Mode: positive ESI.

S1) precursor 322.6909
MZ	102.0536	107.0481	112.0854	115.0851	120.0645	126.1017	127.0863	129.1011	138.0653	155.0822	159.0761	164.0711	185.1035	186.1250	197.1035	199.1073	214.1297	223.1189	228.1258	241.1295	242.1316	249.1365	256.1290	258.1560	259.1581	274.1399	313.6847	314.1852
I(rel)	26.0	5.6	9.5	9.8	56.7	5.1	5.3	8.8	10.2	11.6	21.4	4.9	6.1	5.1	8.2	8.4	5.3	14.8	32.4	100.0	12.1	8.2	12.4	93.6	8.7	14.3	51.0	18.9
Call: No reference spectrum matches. No confident formula. Small ions: 120.0645 C4H10NO3+, 115.0851 C5H11N2O+, 102.0536 C4H8NO2+. RT = 3.6 min

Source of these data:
Organism or sample type: Photorhabdus or Xenorhabdus
Mass spectrometer: impact
Preparation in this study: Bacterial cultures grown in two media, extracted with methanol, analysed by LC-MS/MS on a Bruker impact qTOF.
Material: bacterial culture extract
Method: Bruker impact qTOF LC-MS/MS
Extract: methanol
Dataset: PhotoXeno Thai screen
